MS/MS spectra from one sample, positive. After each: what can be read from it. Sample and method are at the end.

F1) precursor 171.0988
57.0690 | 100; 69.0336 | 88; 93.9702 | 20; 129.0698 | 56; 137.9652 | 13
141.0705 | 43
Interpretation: Low-mass fragments fit 57.0690 C4H9+.

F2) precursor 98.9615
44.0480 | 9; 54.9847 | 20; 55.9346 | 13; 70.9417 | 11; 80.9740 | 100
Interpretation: Reads as inorganic or metal-containing ion. Estimated probability 0.80.

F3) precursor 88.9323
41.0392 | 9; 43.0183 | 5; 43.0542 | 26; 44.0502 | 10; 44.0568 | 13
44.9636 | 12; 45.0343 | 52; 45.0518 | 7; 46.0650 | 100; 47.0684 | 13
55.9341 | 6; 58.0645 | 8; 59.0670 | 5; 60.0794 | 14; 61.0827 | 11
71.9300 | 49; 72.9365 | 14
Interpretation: Reads as iron adduct ion (FeHO2+). Estimated probability 0.97.

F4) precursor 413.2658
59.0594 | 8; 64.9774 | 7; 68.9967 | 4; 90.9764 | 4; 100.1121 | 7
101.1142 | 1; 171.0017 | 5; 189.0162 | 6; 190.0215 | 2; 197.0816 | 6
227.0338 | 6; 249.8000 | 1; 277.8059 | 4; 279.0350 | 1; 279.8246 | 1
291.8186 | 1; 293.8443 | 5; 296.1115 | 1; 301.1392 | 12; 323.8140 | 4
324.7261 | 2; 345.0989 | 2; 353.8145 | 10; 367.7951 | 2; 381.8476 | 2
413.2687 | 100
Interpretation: Low-mass fragments fit 100.1121 C6H14N+, 59.0594 C2H7N2+.

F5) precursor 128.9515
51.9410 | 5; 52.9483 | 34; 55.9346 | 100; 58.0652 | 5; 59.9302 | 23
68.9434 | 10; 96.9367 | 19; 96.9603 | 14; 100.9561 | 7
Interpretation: Reads as inorganic or metal-containing ion. Estimated probability 0.80.

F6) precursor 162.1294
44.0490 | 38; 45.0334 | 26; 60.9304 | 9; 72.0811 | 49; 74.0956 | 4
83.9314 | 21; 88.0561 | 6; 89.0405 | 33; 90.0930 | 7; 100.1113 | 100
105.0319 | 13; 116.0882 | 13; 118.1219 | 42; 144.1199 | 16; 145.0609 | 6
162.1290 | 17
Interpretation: Mass differences fit C2H6O to 116.0882. Low-mass fragments fit 100.1113 C6H14N+, 44.0490 C2H6N+.

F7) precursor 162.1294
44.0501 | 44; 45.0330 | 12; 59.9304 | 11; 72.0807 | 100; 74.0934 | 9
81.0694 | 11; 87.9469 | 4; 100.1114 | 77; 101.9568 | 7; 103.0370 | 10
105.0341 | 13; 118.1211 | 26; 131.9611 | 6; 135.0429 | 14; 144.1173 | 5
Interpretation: Low-mass fragments fit 100.1114 C6H14N+, 72.0807 C4H10N+, 44.0501 C2H6N+.

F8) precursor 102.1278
41.0392 | 14 [C3H5+ loss of C3H11N]; 44.0503 | 23 [C2H6N+ loss of C4H10]; 46.0291 | 6; 46.0368 | 6; 46.0655 | 55 [C2H8N+ loss of C4H8]
57.0702 | 10 [C4H9+ loss of C2H7N]; 58.0655 | 100 [C3H8N+ loss of C3H8]; 72.0812 | 23 [C4H10N+ loss of C2H6]; 74.0963 | 48 [C4H12N+ loss of C2H4]; 87.0675 | 5
102.1276 | 52 [C6H16N+ precursor]
Interpretation: [M+H]+ of C6H15N, probably Triethylamine, CCN(CC)CC. Likely class: Organonitrogen compounds. Estimated probability 0.80.
Possible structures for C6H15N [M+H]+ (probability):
80% Triethylamine, CCN(CC)CC
20% other

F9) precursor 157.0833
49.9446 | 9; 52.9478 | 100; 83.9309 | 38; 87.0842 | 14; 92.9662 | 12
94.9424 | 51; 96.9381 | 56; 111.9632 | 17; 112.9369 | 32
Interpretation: Reads as inorganic or metal-containing ion. Estimated probability 0.80.

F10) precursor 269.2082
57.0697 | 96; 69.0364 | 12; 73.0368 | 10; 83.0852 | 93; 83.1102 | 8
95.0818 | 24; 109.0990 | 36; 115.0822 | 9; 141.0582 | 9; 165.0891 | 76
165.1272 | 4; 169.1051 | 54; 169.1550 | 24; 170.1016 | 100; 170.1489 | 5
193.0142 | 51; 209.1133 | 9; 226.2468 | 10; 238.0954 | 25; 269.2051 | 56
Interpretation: Low-mass fragments fit 57.0697 C4H9+.

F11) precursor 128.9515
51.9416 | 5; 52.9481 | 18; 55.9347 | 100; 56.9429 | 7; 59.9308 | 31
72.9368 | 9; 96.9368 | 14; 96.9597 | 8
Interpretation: Reads as inorganic or metal-containing ion. Estimated probability 0.80.

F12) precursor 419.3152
57.0700 | 64 [C4H9+]; 60.0813 | 7; 71.0855 | 75 [C5H11+]; 85.1017 | 61 [C6H13+]; 149.0228 | 100 [C8H5O3+]
157.0794 | 4; 226.8980 | 8; 249.8074 | 7; 296.8217 | 10; 297.8911 | 9
318.2785 | 5; 323.8051 | 5; 359.0015 | 6; 403.3305 | 5
Interpretation: Tentative composition C26H43O4+. This spectrum alone may not be enough to confirm it. Estimated probability 0.75.

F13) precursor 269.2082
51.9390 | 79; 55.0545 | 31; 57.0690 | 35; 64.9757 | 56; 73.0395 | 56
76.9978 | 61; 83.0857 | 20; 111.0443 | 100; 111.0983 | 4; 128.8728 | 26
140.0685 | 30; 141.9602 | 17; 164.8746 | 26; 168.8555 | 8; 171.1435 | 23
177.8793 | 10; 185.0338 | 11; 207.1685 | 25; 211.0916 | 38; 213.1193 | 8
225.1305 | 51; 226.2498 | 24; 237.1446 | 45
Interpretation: Low-mass fragments fit 57.0690 C4H9+, 55.0545 C4H7+.

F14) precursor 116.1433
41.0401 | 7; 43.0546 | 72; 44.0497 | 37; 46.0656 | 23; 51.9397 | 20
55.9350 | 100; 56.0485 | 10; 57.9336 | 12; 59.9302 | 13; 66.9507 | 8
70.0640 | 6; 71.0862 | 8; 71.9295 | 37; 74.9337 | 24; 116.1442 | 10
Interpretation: C7H18N+; most likely C7H17N as [M+H]+. No structure assigned. Some main peaks are unassigned, so the spectrum may be mixed.

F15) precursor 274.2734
41.0377 | 3 [C3H5+]; 43.0544 | 13 [C3H7+]; 44.0485 | 3 [C2H6N+]; 45.0328 | 10 [C2H5O+]; 57.0707 | 24 [C4H9+]
88.0763 | 3 [C4H10NO+]; 96.9352 | 6; 106.0862 | 24 [C4H12NO2+]; 156.0823 | 6; 165.8699 | 4
166.8705 | 5; 168.8670 | 5; 181.9073 | 2; 212.2384 | 3; 214.1029 | 5
217.1004 | 8; 231.2517 | 4; 256.2595 | 10; 272.7393 | 3; 272.7539 | 2
274.2730 | 100 [C16H36NO2+ precursor]
Interpretation: C16H36NO2+; most likely C16H35NO2 as [M+H]+. No structure assigned. Estimated probability 0.86.
Possible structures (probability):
29% Lauryldiethanolamine, CCCCCCCCCCCCN(CCO)CCO as [M+H]+
8% Palmitic acid, CCCCCCCCCCCCCCCC(=O)O as [M+NH4]+
63% other

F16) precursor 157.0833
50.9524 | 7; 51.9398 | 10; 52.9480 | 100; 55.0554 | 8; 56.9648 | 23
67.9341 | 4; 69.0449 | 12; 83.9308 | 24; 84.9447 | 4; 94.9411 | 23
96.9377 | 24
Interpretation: Reads as inorganic or metal-containing ion. Estimated probability 0.80.

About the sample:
Species: Homo sapiens
Instrument: 6545 Q-TOF LC/MS
Study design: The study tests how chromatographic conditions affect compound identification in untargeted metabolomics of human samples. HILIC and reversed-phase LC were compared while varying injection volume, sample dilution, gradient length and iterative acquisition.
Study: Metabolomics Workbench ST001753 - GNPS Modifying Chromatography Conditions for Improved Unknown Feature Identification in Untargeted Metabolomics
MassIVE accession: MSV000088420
